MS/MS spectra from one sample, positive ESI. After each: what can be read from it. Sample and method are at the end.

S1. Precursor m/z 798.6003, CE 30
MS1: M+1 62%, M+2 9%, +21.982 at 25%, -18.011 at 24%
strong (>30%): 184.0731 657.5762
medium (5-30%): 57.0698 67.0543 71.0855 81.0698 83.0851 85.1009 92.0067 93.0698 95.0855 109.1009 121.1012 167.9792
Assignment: The ion is C45H85NO8P+. Confidence 1.00. RT = 21.4 min.
Peaks: m/z 184.0731 C5H15NO4P+; m/z 121.1012 C9H13+; m/z 109.1009 C8H13+; m/z 95.0855 C7H11+; m/z 93.0698 C7H9+; m/z 85.1009 C6H13+; m/z 83.0851 C6H11+; m/z 81.0698 C6H9+; m/z 71.0855 C5H11+; m/z 67.0543 C5H7+; m/z 57.0698 C4H9+

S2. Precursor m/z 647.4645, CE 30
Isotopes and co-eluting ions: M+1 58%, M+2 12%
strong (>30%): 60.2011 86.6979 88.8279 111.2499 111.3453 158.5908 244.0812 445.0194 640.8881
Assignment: The ion is C37H68KO6+. This ion alone may not settle the call. Much of the strong signal is not assigned to this ion. RT = 21.4 min

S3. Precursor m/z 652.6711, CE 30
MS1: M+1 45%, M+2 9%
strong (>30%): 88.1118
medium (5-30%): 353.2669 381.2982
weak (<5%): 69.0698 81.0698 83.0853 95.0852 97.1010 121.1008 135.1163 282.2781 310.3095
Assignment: Fragments with one fitting formula: 88.1118 C5H14N+. Tentative formulas, best first: C41H86N3O2+ 0.24. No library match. RT = 21.4 min

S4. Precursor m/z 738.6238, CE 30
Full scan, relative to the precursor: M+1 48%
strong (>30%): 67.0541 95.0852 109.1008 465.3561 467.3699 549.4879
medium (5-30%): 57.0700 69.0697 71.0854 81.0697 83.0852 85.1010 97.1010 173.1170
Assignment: Best ion formula, uncertain: C44H84NO7+. RT = 21.4 min.
Peaks: m/z 549.4879 C35H65O4+; m/z 465.3561 C28H49O5+; m/z 173.1170 C9H17O3+; m/z 109.1008 C8H13+; m/z 97.1010 C7H13+; m/z 95.0852 C7H11+; m/z 85.1010 C6H13+; m/z 83.0852 C6H11+; m/z 81.0697 C6H9+; m/z 71.0854 C5H11+; m/z 69.0697 C5H9+; m/z 67.0541 C5H7+; m/z 57.0700 C4H9+

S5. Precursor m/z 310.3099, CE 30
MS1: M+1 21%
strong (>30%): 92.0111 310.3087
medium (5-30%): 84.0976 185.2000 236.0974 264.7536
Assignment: Best ion formula, uncertain: C20H40NO+. May be an in-source fragment. Much of the strong signal is not assigned to this ion. RT = 21.4 min

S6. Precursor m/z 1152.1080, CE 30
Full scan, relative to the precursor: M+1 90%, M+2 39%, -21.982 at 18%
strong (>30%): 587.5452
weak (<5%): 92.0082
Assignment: The ion is C72H144N4NaO4+. This ion alone may not settle the call. Much of the strong signal is not assigned to this ion. RT = 21.4 min

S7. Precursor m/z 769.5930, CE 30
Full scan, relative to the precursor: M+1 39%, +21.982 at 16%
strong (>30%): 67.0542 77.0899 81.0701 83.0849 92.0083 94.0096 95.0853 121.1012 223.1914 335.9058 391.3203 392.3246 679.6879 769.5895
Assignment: Best ion formula, uncertain: C46H82NaO7+. This ion alone may not settle the call. RT = 21.4 min

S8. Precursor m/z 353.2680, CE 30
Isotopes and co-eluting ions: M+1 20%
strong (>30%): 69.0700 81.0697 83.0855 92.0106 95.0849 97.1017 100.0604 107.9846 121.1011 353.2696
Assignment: Best ion formula, uncertain: C21H37O4+. Confidence 0.69. RT = 21.4 min.
Peaks: m/z 353.2696 C21H37O4+ precursor; m/z 121.1011 C9H13+; m/z 97.1017 C7H13+; m/z 95.0849 C7H11+; m/z 83.0855 C6H11+; m/z 81.0697 C6H9+; m/z 69.0700 C5H9+

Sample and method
Organism: Mus musculus
Acquired on: Thermo Q Exactive Orbitrap
Sample: material: differentiated adipocytes (cultured cells); treatment: odd-chain fatty acid mix (FA 15:0, FA 17:0); genotype: wild type; time: 96 h; strain: 3T3-L1; dose: 100 uM
Title: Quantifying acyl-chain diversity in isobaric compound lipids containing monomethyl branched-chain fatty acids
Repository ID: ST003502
